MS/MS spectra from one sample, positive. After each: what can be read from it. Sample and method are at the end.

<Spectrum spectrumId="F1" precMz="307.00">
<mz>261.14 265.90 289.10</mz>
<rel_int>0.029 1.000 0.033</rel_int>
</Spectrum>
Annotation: Reads as inorganic or metal-containing ion. (p = 0.65). tR 956 s. Collision energy 35.

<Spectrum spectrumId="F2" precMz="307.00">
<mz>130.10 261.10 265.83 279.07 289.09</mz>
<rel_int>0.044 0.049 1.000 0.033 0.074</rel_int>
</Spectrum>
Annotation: Reads as inorganic or metal-containing ion. A better scan would help confirm this. (p = 0.78). tR 957 s. Collision energy 35.

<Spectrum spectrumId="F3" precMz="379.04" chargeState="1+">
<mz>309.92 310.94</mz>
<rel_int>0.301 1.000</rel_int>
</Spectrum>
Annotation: Reads as inorganic or metal-containing ion. (p = 0.65). tR 958 s. Collision energy 35.

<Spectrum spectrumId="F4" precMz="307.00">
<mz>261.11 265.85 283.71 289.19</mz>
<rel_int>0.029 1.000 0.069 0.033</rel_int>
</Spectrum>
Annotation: Reads as inorganic or metal-containing ion. A better scan would help confirm this. (p = 0.78). tR 959 s. Collision energy 35.

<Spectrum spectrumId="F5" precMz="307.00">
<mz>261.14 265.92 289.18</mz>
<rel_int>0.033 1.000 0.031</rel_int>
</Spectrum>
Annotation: Reads as inorganic or metal-containing ion. (p = 0.65). tR 961 s. Collision energy 35.

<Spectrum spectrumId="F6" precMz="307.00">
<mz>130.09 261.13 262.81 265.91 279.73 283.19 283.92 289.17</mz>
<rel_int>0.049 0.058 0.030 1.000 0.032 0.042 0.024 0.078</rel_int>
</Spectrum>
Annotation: Reads as inorganic or metal-containing ion. A better scan would help confirm this. (p = 0.78). tR 964 s. Collision energy 35.

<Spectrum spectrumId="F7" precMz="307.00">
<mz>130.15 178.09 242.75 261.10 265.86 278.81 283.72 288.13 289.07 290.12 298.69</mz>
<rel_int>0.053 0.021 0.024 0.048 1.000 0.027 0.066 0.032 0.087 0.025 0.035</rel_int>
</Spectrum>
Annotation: Reads as inorganic or metal-containing ion. A better scan would help confirm this. (p = 0.78). tR 967 s. Collision energy 35.

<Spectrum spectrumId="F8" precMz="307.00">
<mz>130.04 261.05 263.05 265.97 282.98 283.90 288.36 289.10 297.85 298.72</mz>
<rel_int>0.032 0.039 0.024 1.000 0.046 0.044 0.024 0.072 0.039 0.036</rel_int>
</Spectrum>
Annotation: Reads as inorganic or metal-containing ion. A better scan would help confirm this. (p = 0.78). tR 969 s. Collision energy 35.

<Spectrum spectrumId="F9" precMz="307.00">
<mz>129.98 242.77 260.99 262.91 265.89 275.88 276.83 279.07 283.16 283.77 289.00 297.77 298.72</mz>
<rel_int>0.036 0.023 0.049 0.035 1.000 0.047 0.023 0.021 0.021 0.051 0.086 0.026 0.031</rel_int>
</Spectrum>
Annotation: Reads as inorganic or metal-containing ion. (p = 0.65). tR 973 s. Collision energy 35.

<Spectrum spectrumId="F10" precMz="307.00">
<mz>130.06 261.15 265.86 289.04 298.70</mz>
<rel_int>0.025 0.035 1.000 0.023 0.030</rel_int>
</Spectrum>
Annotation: Reads as inorganic or metal-containing ion. (p = 0.65). tR 979 s. Collision energy 35.

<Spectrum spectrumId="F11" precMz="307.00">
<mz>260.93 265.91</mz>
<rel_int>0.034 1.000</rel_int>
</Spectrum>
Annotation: Reads as inorganic or metal-containing ion. (p = 0.65). tR 980 s. Collision energy 35.

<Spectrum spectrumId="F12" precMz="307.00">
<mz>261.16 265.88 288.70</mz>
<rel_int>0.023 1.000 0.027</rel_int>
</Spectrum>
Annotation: Reads as inorganic or metal-containing ion. (p = 0.65). tR 983 s. Collision energy 35.

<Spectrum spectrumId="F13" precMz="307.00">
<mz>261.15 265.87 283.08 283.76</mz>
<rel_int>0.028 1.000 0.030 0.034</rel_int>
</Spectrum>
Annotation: Reads as inorganic or metal-containing ion. (p = 0.65). tR 986 s. Collision energy 35.

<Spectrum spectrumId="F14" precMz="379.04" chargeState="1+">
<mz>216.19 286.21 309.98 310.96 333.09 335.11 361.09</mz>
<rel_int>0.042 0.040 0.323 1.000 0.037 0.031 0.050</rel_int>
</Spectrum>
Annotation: Reads as inorganic or metal-containing ion. A better scan would help confirm this. (p = 0.78). tR 993 s. Collision energy 35.

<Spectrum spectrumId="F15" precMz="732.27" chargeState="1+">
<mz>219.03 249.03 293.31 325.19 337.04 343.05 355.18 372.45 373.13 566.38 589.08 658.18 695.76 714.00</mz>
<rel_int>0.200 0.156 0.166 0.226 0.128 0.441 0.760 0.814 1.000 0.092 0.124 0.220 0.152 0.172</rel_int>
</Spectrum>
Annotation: Ion formula probably C32H46NO18+. (p = 0.51). tR 996 s. Collision energy 35.

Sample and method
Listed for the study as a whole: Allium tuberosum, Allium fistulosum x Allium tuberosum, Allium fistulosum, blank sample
MS platform: LTQ-FT (Thermo Fisher Scientific)
Sample metadata: tissue: leaf; organism: Allium fistulosum; cultivar: Nissatonegi
Dataset: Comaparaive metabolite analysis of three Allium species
